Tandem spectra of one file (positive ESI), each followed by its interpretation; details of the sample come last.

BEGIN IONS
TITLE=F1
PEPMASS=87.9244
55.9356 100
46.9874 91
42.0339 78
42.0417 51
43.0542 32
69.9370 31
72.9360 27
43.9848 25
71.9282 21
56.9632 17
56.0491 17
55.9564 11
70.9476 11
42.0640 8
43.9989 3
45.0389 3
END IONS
Reads as inorganic or metal-containing ion. Confidence 0.80. Retention time: 118.2 min.

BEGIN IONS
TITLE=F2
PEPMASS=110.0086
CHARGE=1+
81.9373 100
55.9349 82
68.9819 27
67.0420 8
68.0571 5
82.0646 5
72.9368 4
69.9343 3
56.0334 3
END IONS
Reads as inorganic or metal-containing ion. Confidence 0.80. Retention time: 117.5 min.

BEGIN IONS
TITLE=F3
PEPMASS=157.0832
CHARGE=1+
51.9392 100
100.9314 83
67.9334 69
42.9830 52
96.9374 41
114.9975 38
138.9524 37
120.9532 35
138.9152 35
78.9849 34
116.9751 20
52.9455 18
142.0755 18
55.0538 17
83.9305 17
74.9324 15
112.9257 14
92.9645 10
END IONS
Reads as inorganic or metal-containing ion. This scan alone may not settle the call. Confidence 0.78. Retention time: 118.0 min.

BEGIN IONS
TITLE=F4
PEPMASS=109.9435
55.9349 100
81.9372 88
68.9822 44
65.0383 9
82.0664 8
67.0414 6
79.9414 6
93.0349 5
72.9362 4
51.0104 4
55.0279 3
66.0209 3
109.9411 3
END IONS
Reads as inorganic or metal-containing ion. Confidence 0.80. Retention time: 118.8 min.

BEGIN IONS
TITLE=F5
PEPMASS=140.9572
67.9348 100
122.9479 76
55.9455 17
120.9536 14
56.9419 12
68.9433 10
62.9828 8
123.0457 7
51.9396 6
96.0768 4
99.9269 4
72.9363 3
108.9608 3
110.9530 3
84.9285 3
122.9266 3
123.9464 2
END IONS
Reads as inorganic or metal-containing ion. Confidence 0.80. Retention time: 118.3 min.

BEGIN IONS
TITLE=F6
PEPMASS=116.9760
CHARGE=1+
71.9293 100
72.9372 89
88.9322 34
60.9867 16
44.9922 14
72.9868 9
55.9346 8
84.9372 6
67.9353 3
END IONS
Reads as inorganic or metal-containing ion. Confidence 0.80. Retention time: 118.1 min.

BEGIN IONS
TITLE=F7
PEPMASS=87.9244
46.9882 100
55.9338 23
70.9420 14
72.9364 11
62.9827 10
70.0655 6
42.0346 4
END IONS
Reads as inorganic or metal-containing ion. Confidence 0.80. Retention time: 118.7 min.

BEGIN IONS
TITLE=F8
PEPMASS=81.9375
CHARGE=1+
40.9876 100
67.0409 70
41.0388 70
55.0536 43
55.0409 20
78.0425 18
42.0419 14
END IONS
No confident match or formula. Retention time: 118.7 min.

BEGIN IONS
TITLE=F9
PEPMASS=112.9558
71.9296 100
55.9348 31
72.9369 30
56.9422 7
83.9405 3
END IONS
Reads as inorganic or metal-containing ion. Confidence 0.80. Retention time: 118.8 min.

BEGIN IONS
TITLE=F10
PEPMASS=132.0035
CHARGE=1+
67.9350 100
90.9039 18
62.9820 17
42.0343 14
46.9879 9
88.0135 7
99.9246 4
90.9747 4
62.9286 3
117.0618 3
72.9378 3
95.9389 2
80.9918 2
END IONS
Reads as inorganic or metal-containing ion. Confidence 0.80. Retention time: 118.9 min.

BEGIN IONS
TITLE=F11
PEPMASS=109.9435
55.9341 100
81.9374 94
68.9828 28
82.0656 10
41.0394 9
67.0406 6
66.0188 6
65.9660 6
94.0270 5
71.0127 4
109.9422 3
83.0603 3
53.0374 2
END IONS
Reads as inorganic or metal-containing ion. Confidence 0.80. Retention time: 118.3 min.

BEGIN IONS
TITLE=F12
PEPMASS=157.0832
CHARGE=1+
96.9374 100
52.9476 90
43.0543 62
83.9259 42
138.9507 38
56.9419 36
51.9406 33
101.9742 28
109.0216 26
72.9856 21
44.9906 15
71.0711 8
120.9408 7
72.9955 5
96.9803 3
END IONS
Reads as inorganic or metal-containing ion. Confidence 0.80. Retention time: 118.5 min.

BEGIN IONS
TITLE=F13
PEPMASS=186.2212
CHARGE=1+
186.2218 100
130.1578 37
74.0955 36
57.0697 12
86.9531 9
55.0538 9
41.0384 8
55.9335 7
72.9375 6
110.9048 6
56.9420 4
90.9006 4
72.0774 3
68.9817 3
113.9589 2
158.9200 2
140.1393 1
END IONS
Best ion formula, uncertain: C12H28N+. The call may need more than this one scan. Confidence 0.65. Retention time: 118.6 min.
Peak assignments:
- 186.2218 C12H28N+ (precursor)
- 130.1578 C8H20N+ loss of C4H8
- 74.0955 C4H12N+ loss of C8H16
- 57.0697 C4H9+ loss of C8H19N
- 55.0538 C4H7+ loss of C8H21N
- 41.0384 C3H5+ loss of C9H23N

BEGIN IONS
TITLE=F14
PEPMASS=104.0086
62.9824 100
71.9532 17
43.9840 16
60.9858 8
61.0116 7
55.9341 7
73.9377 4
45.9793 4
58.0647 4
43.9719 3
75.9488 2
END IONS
Reads as inorganic or metal-containing ion. Confidence 0.80. Retention time: 118.6 min.

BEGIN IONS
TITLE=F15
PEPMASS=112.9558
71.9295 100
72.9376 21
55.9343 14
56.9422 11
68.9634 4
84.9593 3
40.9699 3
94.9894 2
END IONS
Reads as inorganic or metal-containing ion. Confidence 0.80. Retention time: 118.2 min.

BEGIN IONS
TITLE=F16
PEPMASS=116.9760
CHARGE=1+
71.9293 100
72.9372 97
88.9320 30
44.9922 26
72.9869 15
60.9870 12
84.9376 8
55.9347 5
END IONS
Reads as inorganic or metal-containing ion. Confidence 0.80. Retention time: 118.7 min.

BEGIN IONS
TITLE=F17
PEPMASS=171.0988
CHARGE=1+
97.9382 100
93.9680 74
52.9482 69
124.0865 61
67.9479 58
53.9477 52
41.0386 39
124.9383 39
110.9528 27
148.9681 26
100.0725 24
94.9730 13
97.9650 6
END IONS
Small ions: 124.0865 C6H10N3+. Retention time: 117.7 min.

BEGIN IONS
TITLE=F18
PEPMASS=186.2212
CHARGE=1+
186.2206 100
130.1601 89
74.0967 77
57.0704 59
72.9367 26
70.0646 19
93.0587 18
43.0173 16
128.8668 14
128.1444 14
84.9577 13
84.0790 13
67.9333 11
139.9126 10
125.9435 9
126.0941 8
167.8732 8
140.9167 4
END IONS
The ion is C12H28N+. Retention time: 118.0 min.

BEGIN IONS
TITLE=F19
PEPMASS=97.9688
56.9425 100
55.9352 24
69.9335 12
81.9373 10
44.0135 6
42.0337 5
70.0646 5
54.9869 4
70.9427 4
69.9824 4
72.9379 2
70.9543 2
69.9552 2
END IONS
Reads as inorganic or metal-containing ion. Confidence 0.80. Retention time: 117.7 min.

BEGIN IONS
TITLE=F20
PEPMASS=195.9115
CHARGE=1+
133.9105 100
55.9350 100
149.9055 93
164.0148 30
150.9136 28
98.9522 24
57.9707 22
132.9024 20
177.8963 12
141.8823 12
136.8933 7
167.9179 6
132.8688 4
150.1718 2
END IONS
Reads as inorganic or metal-containing ion. Confidence 0.80. Retention time: 118.3 min.

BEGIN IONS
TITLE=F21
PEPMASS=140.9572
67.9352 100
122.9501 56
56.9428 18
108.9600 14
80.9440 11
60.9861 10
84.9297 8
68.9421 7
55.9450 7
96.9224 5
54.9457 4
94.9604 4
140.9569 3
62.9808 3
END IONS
Reads as inorganic or metal-containing ion. Confidence 0.80. Retention time: 117.5 min.

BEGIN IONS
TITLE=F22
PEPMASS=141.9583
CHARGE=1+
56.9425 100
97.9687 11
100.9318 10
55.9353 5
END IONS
Reads as inorganic or metal-containing ion. Confidence 0.80. Retention time: 118.5 min.

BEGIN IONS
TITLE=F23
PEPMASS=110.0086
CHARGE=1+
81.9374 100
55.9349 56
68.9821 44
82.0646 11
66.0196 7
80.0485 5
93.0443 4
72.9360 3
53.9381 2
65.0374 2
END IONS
Reads as inorganic or metal-containing ion. Confidence 0.80. Retention time: 118.2 min.

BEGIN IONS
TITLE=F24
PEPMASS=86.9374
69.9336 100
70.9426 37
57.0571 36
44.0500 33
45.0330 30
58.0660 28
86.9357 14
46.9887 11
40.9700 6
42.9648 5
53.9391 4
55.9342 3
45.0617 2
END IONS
Not annotated. Retention time: 118.2 min.

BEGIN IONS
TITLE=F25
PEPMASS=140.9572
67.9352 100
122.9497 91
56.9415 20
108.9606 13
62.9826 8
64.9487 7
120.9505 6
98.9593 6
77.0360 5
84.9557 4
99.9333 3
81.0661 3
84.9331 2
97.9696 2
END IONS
Reads as inorganic or metal-containing ion. Confidence 0.80. Retention time: 118.6 min.

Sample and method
Source: Homo sapiens
Mass spectrometer: 6545 Q-TOF LC/MS
Dataset: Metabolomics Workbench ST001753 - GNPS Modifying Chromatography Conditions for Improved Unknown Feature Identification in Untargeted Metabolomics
